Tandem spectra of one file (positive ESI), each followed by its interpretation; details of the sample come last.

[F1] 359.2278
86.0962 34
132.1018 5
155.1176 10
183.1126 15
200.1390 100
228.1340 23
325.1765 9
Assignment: Tentatively Asn-Leu-Ile, CCC(C)C(NC(=O)C(CC(C)C)NC(=O)C(N)CC(N)=O)C(=O)O or a related isomer (C16H30N4O5, [M+H]+). Likely class: Polypeptides. Elutes at 9.7 min.
Peak formulas, by exact mass: m/z 86.0962 C5H12N+; m/z 132.1018 C6H14NO2+; m/z 155.1176 C8H15N2O+; m/z 183.1126 C9H15N2O2+; m/z 200.1390 C9H18N3O2+; m/z 228.1340 C10H18N3O3+

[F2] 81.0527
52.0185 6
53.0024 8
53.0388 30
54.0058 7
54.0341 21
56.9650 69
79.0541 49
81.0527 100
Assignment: No formula scored well. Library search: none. Elutes at 9.7 min.

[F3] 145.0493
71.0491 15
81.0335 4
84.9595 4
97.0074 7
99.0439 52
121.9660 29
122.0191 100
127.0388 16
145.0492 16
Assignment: Composition C6H9O4+; not identified further. Much of the strong signal is not assigned to this ion. Elutes at 9.7 min.

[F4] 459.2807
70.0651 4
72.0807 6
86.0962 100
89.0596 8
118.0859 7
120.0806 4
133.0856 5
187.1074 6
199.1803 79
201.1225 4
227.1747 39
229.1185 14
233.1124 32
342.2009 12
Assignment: C21H39N4O7+; most likely C21H38N4O7 as [M+H]+. No structure assigned. Elutes at 9.7 min.
Peak formulas, by exact mass: m/z 70.0651 C4H8N+; m/z 72.0807 C4H10N+; m/z 86.0962 C5H12N+; m/z 89.0596 C4H9O2+; m/z 118.0859 C5H12NO2+; m/z 120.0806 C8H10N+; m/z 133.0856 C6H13O3+; m/z 187.1074 C8H15N2O3+; m/z 199.1803 C11H23N2O+; m/z 201.1225 C9H17N2O3+; m/z 227.1747 C12H23N2O2+; m/z 229.1185 C10H17N2O4+; m/z 233.1124 C9H17N2O5+; m/z 342.2009 C16H28N3O5+

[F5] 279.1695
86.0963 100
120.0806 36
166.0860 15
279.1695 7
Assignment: Likely H-Leu-Phe-OH, CC(C)CC(N)C(=O)NC(Cc1ccccc1)C(=O)O or a close isomer (C15H22N2O3, [M+H]+). Likely class: Carboxylic acids and derivatives. Elutes at 9.8 min.
Chance of each structure for C15H22N2O3 [M+H]+: H-Leu-Phe-OH, CC(C)CC(N)C(=O)NC(Cc1ccccc1)C(=O)O (0.42); H-Ile-Phe, CCC(C)C(N)C(=O)NC(Cc1ccccc1)C(=O)O (0.06); other (0.52)
Peak formulas, by exact mass: m/z 86.0963 C5H12N+; m/z 120.0806 C8H10N+; m/z 166.0860 C9H12NO2+; m/z 279.1695 C15H23N2O3+ (precursor)

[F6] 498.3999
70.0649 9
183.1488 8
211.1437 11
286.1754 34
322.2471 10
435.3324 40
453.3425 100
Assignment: Tentative composition C25H56NO8+. The call may need more than this one scan. Elutes at 9.8 min.
Peak formulas, by exact mass: m/z 435.3324 C23H47O7+; m/z 453.3425 C23H49O8+

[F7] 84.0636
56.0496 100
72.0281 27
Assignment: C4H7N2+; most likely C4H6N2 as [M+H]+. No structure assigned. The selected precursor is its M+1 isotope peak. Elutes at 9.9 min.

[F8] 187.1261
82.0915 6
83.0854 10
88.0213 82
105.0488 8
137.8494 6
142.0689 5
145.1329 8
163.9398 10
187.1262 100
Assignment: [M+H]+ of C9H18N2S, probably 3-cyclohexyl-1,1-dimethylthiourea, CN(C)C(=S)NC1CCCCC1. Elutes at 9.9 min.
Chance of each structure for C9H18N2S [M+H]+: 3-cyclohexyl-1,1-dimethylthiourea, CN(C)C(=S)NC1CCCCC1 (0.73); other (0.27)
Peak formulas, by exact mass: m/z 83.0854 C6H11+; m/z 88.0213 C3H6NS+; m/z 105.0488 C3H9N2S+; m/z 142.0689 C7H12NS+; m/z 187.1262 C9H19N2S+ (precursor)

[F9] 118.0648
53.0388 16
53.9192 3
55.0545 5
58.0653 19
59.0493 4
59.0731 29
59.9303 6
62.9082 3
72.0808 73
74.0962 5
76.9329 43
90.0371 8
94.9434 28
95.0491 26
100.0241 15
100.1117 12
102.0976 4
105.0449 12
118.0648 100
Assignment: Composition C8H8N+; not identified further. Elutes at 10.0 min.

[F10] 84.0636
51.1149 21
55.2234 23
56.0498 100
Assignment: C4H7N2+; most likely C4H6N2 as [M+H]+. No structure assigned. The selected precursor is its M+1 isotope peak. Elutes at 10.0 min.

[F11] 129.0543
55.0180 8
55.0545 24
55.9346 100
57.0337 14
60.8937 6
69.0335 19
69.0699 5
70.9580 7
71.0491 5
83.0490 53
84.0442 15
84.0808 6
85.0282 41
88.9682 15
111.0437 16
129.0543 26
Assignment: Composition C6H9O3+; not identified further. Elutes at 10.0 min.
Chance of each structure for C6H10O4 [M+H-H2O]+: Isosorbide, OC1COC2C(O)COC12 (0.26); Glucal, OCC1OC=CC(O)C1O (0.06); other (0.68)
Peak formulas, by exact mass: m/z 55.0180 C3H3O+; m/z 55.0545 C4H7+; m/z 57.0337 C3H5O+; m/z 69.0335 C4H5O+; m/z 71.0491 C4H7O+; m/z 83.0490 C5H7O+; m/z 85.0282 C4H5O2+; m/z 111.0437 C6H7O2+; m/z 129.0543 C6H9O3+ (precursor)

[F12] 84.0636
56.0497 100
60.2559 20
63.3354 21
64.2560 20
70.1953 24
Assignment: C4H7N2+; most likely C4H6N2 as [M+H]+. No structure assigned. The selected precursor is its M+1 isotope peak. Elutes at 10.1 min.

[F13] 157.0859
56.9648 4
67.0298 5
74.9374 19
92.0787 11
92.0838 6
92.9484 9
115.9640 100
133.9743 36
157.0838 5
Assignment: Reads as inorganic or metal-containing ion. Elutes at 10.1 min.

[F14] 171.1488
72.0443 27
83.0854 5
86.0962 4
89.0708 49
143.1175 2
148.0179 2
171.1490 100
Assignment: C9H19N2O+; most likely C9H18N2O as [M+H]+. No structure assigned. Elutes at 10.2 min.
Chance of each structure for C9H18N2O [M+H]+: 3-Cyclohexyl-1,1-dimethylurea, CN(C)C(=O)NC1CCCCC1 (0.28); other (0.72)
Peak formulas, by exact mass: m/z 72.0443 C3H6NO+; m/z 83.0854 C6H11+; m/z 86.0962 C5H12N+; m/z 89.0708 C3H9N2O+; m/z 143.1175 C7H15N2O+; m/z 171.1490 C9H19N2O+ (precursor)

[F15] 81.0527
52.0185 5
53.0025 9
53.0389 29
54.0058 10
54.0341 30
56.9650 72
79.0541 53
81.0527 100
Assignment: No formula scored well. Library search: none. Elutes at 10.2 min.

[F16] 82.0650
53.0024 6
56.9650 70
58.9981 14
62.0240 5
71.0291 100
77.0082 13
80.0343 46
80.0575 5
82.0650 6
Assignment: Composition C5H8N+; not identified further. Another ion of the same compound would help confirm this. Much of the strong signal is not assigned to this ion. Elutes at 10.2 min.

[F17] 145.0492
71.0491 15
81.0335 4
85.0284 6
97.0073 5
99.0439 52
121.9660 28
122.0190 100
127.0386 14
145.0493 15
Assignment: Composition C6H9O4+; not identified further. Much of the strong signal is not assigned to this ion. Elutes at 10.3 min.

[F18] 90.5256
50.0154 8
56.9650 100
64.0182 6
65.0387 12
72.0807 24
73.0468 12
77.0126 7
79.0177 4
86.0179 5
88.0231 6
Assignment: No formula scored well. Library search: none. Elutes at 10.3 min.

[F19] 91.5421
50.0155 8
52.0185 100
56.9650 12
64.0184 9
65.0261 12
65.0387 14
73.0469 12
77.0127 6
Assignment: No formula scored well. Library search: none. Elutes at 10.3 min.

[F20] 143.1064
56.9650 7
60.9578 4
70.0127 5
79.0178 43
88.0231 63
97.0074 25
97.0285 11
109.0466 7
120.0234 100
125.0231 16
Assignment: Composition C8H15O2+; not identified further. A better scan would help confirm this. Much of the strong signal is not assigned to this ion. Elutes at 10.3 min.

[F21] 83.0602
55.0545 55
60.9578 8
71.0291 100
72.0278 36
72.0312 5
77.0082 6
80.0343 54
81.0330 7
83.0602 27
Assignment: C4H7N2+; most likely C4H6N2 as [M+H]+. No structure assigned. Much of the strong signal is not assigned to this ion. Elutes at 10.4 min.

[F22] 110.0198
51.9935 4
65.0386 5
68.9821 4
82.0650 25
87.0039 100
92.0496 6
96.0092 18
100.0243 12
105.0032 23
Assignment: Probably not a sample metabolite as such: magnesium adduct ion, MgC2H4N3O+. A better scan would help confirm this. Elutes at 10.4 min.

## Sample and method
Sample origin: Homo sapiens
Sample: method: LC-MS/MS positive, data-dependent MS2 setting IE2; material: saliva
Dataset: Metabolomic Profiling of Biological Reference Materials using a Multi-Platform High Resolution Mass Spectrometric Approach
Tags: Metabolomics, Biofluid
